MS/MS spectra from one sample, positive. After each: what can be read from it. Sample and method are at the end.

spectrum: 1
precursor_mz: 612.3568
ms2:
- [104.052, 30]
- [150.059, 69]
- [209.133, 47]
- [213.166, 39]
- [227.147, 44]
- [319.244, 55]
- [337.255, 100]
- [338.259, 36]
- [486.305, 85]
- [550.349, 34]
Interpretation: Tentative formulas, best first: C32H54NO8S+ (96% of fragment height). tR 377 s.

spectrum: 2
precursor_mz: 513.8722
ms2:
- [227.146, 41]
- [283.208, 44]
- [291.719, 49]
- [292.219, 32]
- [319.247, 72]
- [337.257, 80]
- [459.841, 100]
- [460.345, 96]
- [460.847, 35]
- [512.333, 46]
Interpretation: Neutral losses: 3 H2O to 459.841. tR 354 s.

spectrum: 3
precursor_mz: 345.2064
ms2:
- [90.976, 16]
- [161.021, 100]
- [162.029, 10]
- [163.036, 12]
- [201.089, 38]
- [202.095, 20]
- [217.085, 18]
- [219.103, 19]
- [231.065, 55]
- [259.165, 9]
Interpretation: Best ion formula, uncertain: C21H29O4+. A better scan would help confirm this. tR 408 s.

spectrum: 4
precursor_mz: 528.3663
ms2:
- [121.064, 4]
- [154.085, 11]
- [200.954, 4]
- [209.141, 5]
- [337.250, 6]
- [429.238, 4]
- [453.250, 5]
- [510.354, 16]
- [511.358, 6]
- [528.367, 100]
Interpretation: Best ion formula, uncertain: C30H51NNaO5+. This ion alone may not settle the call. tR 372 s.

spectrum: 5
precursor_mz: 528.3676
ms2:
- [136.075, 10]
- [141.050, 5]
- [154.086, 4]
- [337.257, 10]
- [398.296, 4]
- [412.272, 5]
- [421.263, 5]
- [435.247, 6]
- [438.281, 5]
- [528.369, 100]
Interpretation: Best ion formula, uncertain: C30H51NNaO5+. This ion alone may not settle the call. tR 371 s.

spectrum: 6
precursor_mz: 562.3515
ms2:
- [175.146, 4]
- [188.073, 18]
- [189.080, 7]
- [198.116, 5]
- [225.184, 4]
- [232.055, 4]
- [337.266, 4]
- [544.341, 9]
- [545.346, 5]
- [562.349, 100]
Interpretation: Neutral losses: H2O to 544.341. Tentative formulas, best first: C30H48N3O7+ (87% of fragment height). tR 375 s.

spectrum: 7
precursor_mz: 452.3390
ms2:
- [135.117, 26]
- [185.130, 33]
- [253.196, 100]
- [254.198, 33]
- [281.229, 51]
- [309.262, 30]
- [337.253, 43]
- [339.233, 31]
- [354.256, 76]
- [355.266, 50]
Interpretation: Best ion formula, uncertain: C26H46NO5+. Likely class: Steroids and steroid derivatives. tR 354 s.
Structure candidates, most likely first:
  CC(CCC(=O)O)C1CCC2C3C(O)CC4CC(OCCN)CCC4(C)C3CC(O)C12C as [M+H]+ 0.15
  C=COC(=O)CCC(C)C1CCC2C3C(O)CC4CC(O)CCC4(C)C3CC(O)C12C as [M+NH4]+ 0.06
  CCOC(=O)CCC(C)C1CCC2C3C(=O)CC4CC(O)CCC4(C)C3CC(O)C12C as [M+NH4]+ 0.06
  none of these 0.73
Peaks:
  355.266 = C24H35O2+ (loss of C2H11NO3)
  339.233 = C23H31O2+
  337.253 = C24H33O+
  309.262 = C23H33+
  135.117 = C10H15+

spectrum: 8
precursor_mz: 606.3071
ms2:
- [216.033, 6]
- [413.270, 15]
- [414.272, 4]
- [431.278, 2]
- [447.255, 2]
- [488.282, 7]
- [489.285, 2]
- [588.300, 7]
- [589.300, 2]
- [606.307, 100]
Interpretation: Best ion formula, uncertain: C30H49NNaO8S+. tR 351 s.
Peaks:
  606.307 = C30H49NNaO8S+ precursor
  588.300 = C30H47NNaO7S+ (loss of H2O)

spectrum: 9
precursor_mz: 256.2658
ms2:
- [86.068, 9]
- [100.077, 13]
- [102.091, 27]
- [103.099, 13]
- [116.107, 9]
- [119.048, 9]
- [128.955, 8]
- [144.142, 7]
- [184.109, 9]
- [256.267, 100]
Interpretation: Ion C16H34NO+, likely [M+H]+ of C16H33NO; structure open. A better scan would help confirm this. tR 416 s.
Peaks:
  256.267 = C16H34NO+ precursor
  116.107 = C6H14NO+
  102.091 = C5H12NO+
  100.077 = C5H10NO+

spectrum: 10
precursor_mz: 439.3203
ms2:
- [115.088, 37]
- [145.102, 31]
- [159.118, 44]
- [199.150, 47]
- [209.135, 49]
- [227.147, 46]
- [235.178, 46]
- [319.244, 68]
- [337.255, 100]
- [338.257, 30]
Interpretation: Best ion formula, uncertain: C29H43O3+. A better scan would help confirm this. tR 361 s.
Peaks:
  337.255 = C24H33O+
  319.244 = C24H31+
  227.147 = C16H19O+
  209.135 = C16H17+
  199.150 = C15H19+
  159.118 = C12H15+
  145.102 = C11H13+

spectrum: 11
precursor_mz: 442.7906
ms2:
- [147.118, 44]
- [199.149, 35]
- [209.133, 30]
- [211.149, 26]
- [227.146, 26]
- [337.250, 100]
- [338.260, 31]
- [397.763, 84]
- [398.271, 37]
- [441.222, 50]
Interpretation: Small ions: 147.118 C11H15+. tR 391 s.

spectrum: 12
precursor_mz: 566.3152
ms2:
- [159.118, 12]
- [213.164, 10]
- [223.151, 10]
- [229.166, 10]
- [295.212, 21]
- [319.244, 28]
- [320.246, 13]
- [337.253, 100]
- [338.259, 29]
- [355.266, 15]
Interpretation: Best ion formula, uncertain: C30H48NO7S+. A better scan would help confirm this. tR 353 s.
Structure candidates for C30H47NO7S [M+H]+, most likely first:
  CC(CCC(=O)NC1(S(=O)(=O)O)C=CC=CC1)C1CCC2C3C(O)CC4CC(O)CCC4(C)C3CC(O)C12C 0.17
  none of these 0.83
Peaks:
  355.266 = C24H35O2+
  337.253 = C24H33O+
  319.244 = C24H31+
  223.151 = C17H19+
  213.164 = C16H21+
  159.118 = C12H15+

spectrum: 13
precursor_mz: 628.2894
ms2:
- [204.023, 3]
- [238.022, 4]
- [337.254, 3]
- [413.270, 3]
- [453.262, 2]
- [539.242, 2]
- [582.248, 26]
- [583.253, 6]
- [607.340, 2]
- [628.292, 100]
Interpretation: Neutral losses: C2H6O to 582.248. tR 354 s.

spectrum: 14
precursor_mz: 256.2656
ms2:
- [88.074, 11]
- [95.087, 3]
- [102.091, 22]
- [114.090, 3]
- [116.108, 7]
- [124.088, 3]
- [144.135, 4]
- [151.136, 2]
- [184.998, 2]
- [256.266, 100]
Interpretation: Ion C16H34NO+, likely [M+H]+ of C16H33NO; structure open. A better scan would help confirm this. tR 417 s.
Peaks:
  256.266 = C16H34NO+ precursor
  116.108 = C6H14NO+
  102.091 = C5H12NO+
  95.087 = C7H11+

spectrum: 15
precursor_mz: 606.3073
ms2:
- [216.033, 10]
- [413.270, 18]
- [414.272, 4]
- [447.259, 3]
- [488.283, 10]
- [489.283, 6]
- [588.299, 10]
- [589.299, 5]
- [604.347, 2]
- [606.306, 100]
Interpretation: Best ion formula, uncertain: C30H49NNaO8S+. tR 350 s.
Peaks:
  606.306 = C30H49NNaO8S+ precursor
  588.299 = C30H47NNaO7S+ (loss of H2O)
  489.283 = C26H42NaO7+

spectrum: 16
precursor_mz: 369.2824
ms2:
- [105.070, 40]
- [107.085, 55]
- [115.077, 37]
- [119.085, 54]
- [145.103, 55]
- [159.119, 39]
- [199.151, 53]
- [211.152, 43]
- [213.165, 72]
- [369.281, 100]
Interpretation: Ion C25H37O2+, likely [M+H-2H2O]+ of C25H40O4; structure open. Likely class: Steroids and steroid derivatives. tR 369 s.
Peaks:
  369.281 = C25H37O2+ precursor
  213.165 = C16H21+
  199.151 = C15H19+
  159.119 = C12H15+
  145.103 = C11H13+
  115.077 = C6H11O2+
  107.085 = C8H11+
  105.070 = C8H9+

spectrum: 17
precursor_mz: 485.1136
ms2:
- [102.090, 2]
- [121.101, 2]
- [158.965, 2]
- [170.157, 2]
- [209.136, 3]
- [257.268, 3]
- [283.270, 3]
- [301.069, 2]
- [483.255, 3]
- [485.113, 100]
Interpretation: Best ion formula, uncertain: C23H21F3N2NaO3S+. This ion alone may not settle the call. tR 410 s.

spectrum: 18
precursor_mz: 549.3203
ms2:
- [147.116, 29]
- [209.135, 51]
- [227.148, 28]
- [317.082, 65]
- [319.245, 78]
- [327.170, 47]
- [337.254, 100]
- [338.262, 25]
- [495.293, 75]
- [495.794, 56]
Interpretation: Neutral losses: 3 H2O to 495.293. tR 350 s.

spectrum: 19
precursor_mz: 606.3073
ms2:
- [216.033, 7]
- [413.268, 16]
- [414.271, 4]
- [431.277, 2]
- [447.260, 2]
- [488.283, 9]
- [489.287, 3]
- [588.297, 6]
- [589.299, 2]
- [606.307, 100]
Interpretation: Best ion formula, uncertain: C30H49NNaO8S+. tR 353 s.
Peaks:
  606.307 = C30H49NNaO8S+ precursor
  588.297 = C30H47NNaO7S+ (loss of H2O)
  413.268 = C24H38NaO4+

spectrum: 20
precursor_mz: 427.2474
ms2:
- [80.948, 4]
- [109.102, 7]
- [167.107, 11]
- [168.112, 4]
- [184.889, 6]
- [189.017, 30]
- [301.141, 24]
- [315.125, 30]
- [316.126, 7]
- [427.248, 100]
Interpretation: Best ion formula, uncertain: C24H36NaO5+. tR 413 s.
Structure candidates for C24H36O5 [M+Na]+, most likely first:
  2-O-octanoyl 1-O-octyl benzene-1,2-dicarboxylate, CCCCCCCCOC(=O)c1ccccc1C(=O)OC(=O)CCCCCCC 0.34
  none of these 0.66
Peaks:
  427.248 = C24H36NaO5+ precursor
  315.125 = C16H20NaO5+
  301.141 = C16H22NaO4+
  189.017 = C8H6NaO4+
  167.107 = C10H15O2+
  109.102 = C8H13+

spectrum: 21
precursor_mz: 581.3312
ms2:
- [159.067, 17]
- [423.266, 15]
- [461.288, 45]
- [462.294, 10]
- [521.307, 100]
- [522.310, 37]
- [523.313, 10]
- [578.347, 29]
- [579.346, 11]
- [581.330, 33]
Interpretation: Ion formula C29H50NaO10+; adduct and structure open. A better scan would help confirm this. tR 419 s.

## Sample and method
MS platform: maXis
Study design: Synthetic mixtures of conjugated bile acids were made by coupling bile acids with amino acids and analysed by LC-MS/MS to build reference spectra. These standards support reverse metabolomics searches of public data. There are no biological groups to compare.
Material: synthetic conjugated bile acid mixture (bile acids CA, CDCA, DCA, HDCA, UDCA, muricholic acids with amino acids)
Run type: standard
Method: maXis Q-ToF LC-MS/MS
Data set: Synthetic Conjugated Bile Acid Mixtures qtof
